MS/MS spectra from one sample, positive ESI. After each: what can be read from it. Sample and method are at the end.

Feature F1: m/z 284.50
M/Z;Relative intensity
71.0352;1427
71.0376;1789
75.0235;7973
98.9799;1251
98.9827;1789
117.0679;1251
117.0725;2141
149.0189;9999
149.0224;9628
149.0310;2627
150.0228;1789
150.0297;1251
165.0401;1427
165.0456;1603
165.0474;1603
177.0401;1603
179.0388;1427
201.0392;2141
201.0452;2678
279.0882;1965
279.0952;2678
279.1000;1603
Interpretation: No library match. No confident formula. RT = 10.3 min

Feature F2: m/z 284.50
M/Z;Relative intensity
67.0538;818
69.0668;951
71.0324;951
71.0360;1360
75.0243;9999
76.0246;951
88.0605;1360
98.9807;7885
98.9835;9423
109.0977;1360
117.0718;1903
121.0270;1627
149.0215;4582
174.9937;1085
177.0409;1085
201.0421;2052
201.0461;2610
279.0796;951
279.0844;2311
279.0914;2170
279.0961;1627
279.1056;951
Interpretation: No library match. No confident formula. RT = 10.4 min

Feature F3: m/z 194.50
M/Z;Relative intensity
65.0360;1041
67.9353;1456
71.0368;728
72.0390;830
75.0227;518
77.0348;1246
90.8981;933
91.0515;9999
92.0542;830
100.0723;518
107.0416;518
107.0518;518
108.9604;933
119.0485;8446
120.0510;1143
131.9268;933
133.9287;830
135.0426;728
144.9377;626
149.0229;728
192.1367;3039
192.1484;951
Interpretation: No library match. No confident formula. RT = 10.4 min

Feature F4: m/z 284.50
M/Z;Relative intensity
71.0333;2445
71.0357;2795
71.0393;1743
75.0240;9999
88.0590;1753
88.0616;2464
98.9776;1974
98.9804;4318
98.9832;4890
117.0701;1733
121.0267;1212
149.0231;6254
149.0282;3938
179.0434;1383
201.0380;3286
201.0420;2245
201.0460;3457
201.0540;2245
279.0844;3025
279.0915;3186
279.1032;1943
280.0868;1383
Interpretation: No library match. No confident formula. RT = 10.4 min

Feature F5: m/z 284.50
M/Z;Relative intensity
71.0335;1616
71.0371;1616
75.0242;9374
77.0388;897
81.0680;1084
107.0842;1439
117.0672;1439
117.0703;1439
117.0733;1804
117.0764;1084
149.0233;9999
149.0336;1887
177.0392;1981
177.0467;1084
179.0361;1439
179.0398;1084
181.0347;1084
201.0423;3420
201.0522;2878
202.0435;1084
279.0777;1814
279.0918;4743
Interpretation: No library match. No confident formula. Fragments with one fitting formula: 77.0388 C6H5+. RT = 10.3 min

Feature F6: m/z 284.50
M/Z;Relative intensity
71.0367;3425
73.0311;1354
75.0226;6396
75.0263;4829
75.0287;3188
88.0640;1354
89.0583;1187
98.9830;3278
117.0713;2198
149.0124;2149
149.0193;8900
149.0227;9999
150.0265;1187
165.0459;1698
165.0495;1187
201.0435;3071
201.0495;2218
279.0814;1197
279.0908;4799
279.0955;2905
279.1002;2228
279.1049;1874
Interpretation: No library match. No confident formula. RT = 10.3 min

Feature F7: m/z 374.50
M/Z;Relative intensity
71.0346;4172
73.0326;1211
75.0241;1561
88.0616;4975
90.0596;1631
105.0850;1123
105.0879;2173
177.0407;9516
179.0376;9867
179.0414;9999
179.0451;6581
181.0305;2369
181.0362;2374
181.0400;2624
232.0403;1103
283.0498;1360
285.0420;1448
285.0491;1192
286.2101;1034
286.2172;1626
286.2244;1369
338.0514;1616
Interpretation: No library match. No confident formula. RT = 10.2 min

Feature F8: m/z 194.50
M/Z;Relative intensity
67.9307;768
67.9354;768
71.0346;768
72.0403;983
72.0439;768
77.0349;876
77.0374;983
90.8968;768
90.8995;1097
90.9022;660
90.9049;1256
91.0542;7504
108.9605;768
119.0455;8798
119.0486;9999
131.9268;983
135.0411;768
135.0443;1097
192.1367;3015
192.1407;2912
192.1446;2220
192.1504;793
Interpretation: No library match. No confident formula. RT = 10.4 min

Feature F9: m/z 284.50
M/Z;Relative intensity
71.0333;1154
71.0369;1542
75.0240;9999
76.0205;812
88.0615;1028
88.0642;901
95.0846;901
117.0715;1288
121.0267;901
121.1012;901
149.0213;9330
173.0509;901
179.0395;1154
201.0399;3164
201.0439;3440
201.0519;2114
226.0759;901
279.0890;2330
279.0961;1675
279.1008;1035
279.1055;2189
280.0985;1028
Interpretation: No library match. No confident formula. RT = 10.3 min

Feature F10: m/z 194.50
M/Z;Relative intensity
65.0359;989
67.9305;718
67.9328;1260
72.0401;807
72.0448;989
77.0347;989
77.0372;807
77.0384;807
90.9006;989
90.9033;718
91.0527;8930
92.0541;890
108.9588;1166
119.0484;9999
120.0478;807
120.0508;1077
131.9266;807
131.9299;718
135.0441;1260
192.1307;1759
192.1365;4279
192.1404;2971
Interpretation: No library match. No confident formula. RT = 10.3 min

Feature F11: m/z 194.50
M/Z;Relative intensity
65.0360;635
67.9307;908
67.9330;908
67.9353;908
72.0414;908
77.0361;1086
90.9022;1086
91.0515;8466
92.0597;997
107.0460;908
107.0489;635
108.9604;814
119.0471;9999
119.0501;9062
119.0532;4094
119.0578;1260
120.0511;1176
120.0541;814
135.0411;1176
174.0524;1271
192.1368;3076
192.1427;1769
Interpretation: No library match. No confident formula. RT = 10.3 min

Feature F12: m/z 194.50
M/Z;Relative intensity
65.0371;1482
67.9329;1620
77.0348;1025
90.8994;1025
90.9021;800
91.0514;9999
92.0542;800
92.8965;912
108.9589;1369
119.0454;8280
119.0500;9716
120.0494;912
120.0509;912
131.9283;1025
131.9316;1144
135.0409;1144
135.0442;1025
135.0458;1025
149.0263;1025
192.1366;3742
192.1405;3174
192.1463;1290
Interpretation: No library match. No confident formula. RT = 10.4 min

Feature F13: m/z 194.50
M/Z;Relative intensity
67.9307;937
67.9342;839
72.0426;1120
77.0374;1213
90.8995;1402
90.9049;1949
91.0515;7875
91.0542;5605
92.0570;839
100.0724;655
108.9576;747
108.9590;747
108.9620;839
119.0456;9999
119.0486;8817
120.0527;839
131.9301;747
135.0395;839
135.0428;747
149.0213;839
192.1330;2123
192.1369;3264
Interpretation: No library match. No confident formula. RT = 10.4 min

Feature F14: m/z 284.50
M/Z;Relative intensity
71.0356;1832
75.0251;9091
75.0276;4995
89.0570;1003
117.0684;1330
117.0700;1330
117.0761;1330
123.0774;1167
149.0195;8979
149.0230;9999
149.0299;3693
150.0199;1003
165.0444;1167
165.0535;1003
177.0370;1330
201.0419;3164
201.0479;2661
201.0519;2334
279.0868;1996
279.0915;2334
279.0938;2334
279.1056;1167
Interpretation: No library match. No confident formula. RT = 10.3 min

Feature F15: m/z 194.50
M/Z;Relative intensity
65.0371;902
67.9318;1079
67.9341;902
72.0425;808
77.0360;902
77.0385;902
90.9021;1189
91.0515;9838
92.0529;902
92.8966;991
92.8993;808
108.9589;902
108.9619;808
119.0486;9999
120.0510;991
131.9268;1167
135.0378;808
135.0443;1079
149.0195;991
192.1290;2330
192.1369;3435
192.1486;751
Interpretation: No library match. No confident formula. RT = 10.3 min

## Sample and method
Study organism: Water
Study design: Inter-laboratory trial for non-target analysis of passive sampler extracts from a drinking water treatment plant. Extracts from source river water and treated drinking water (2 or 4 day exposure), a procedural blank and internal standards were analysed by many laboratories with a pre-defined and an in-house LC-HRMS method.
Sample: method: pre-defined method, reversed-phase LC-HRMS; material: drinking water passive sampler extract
